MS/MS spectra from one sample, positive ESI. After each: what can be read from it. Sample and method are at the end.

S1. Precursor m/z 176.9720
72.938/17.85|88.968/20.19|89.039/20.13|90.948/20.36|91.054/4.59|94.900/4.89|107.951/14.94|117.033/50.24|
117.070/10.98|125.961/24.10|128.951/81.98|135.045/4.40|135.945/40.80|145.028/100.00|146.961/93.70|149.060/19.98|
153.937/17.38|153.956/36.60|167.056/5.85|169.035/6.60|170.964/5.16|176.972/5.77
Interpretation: Probably not a sample metabolite as such: iron adduct ion, FeC4H6N2ONa+. Eluted at 8.4 min.

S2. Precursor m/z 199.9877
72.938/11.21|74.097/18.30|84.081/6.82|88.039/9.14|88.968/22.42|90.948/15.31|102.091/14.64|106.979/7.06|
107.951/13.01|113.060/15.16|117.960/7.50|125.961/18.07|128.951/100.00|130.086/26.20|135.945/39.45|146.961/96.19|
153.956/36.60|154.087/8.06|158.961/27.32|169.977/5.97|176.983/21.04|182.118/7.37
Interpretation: Likely inorganic or metal-containing ion. Eluted at 8.5 min.

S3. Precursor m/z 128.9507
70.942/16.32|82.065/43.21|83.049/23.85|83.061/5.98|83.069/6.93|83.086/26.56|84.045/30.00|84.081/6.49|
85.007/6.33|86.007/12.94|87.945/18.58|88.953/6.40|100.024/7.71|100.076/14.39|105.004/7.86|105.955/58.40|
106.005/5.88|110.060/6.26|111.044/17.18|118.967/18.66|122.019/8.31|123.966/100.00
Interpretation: Not annotated. Eluted at 8.6 min.

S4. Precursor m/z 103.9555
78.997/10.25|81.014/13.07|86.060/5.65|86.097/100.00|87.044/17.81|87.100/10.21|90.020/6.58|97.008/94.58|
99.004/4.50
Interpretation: Unknown. Eluted at 8.7 min.

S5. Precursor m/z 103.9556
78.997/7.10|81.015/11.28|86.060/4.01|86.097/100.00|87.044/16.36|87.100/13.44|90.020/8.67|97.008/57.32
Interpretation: No annotation. Eluted at 9.1 min.

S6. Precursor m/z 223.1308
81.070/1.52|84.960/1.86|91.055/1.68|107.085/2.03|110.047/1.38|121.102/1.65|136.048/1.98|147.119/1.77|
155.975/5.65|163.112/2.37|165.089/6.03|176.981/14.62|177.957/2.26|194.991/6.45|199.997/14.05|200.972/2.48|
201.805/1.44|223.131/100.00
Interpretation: Tentative composition C11H20NaO3+. Eluted at 9.1 min.

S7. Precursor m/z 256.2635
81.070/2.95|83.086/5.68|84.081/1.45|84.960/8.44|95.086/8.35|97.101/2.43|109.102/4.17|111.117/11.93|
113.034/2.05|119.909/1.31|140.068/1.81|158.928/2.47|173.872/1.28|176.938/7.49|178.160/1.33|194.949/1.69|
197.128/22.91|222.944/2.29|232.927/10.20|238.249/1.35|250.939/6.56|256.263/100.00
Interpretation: Tentative composition C16H34NO+. Eluted at 9.3 min.

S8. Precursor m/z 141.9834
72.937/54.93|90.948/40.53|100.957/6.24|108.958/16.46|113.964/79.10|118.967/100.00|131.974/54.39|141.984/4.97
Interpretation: Likely inorganic or metal-containing ion. Eluted at 9.5 min.

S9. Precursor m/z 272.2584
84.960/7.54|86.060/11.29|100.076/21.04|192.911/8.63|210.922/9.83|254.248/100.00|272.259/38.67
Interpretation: Ion C16H34NO2+, likely [M+H]+ of C16H33NO2; structure open. A better scan would help confirm this. Eluted at 9.5 min.
Peaks:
- 86.060: C4H8NO+
- 100.076: C5H10NO+
- 254.248: C16H32NO+ (H2O lost)
- 272.259: precursor

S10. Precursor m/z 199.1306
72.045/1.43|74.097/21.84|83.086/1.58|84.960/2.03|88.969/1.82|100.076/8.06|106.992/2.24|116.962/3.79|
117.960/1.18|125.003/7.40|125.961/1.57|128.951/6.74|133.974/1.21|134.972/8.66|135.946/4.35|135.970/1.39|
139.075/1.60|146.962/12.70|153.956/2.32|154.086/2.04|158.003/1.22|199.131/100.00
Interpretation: Low-mass fragments fit 154.086 C8H12NO2+, 74.097 C4H12N+. Eluted at 9.5 min.

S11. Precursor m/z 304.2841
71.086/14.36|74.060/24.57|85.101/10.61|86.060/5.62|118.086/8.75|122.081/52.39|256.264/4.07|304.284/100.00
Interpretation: Ion C17H38NO3+, likely [M+H]+ of C17H37NO3; structure open. Eluted at 9.6 min.
Peaks:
- 71.086: C5H11+
- 74.060: C3H8NO+
- 85.101: C6H13+
- 86.060: C4H8NO+
- 118.086: C5H12NO2+
- 122.081: C4H12NO3+
- 256.264: C16H34NO+ (CH4O2 lost)
- 304.284: precursor
Candidates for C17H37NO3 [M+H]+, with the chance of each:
- N,N-bis(2-hydroxyethyl)tridecan-1-amine oxide, CCCCCCCCCCCCC[N+]([O-])(CCO)CCO (51%)
- CCCCCCCCCCCC(C)[N+]([O-])(CCO)CCO (in silico) (3%)
- something else (46%)

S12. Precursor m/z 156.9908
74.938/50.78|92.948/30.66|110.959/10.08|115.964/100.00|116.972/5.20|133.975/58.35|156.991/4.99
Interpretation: Likely inorganic or metal-containing ion. Eluted at 9.6 min.

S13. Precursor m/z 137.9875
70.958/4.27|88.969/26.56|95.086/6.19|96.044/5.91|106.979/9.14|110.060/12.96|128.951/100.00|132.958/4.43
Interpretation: Likely inorganic or metal-containing ion. Eluted at 9.6 min.

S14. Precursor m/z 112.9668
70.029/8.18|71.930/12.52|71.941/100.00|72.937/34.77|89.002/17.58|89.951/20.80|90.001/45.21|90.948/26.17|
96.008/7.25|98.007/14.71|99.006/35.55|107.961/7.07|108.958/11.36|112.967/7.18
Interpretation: No confident match or formula. Eluted at 9.7 min.

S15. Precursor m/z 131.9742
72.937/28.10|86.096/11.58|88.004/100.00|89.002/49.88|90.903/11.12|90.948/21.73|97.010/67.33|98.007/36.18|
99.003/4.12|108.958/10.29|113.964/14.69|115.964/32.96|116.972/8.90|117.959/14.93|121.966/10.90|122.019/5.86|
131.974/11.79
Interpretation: Probably not a sample metabolite as such: iron adduct ion, FeC2H6NO2+. A better scan would help confirm this. Eluted at 9.8 min.

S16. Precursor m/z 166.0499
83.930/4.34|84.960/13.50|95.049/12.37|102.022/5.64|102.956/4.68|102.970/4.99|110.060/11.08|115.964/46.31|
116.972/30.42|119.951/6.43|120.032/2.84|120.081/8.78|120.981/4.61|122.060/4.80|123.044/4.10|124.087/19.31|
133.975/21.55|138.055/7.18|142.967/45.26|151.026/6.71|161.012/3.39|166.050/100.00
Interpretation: Tentative composition C8H8NO3+. Some main peaks are unassigned, so the spectrum may be mixed. Eluted at 9.8 min.

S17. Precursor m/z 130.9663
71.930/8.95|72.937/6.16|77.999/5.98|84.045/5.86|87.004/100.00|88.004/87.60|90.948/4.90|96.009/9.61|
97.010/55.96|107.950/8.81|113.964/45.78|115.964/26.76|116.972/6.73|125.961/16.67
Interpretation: Probably not a sample metabolite as such: iron adduct ion, FeC2H5NO2+. Eluted at 9.8 min.

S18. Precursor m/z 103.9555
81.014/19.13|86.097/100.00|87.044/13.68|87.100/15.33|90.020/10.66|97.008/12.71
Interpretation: Not annotated. Eluted at 9.9 min.

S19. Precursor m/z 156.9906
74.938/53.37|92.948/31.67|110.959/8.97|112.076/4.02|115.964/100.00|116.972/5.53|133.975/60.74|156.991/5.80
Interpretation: Likely inorganic or metal-containing ion. Eluted at 10.0 min.

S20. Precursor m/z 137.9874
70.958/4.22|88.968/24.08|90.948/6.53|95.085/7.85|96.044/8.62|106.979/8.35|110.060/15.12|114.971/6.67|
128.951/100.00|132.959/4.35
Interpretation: Likely inorganic or metal-containing ion. Eluted at 10.1 min.

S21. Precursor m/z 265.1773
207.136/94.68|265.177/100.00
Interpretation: Tentative composition C14H26NaO3+. Eluted at 10.1 min.
Peaks:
- 207.136: C11H20NaO2+ (C3H6O lost)
- 265.177: precursor

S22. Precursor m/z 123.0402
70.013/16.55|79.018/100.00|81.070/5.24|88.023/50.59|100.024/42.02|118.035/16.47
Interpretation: Not annotated. Eluted at 10.2 min.

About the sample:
Instrument: Q Exactive
Method: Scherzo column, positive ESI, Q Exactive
Run type: blank
Study: Tomato Endophyte Positive Mode
Accession: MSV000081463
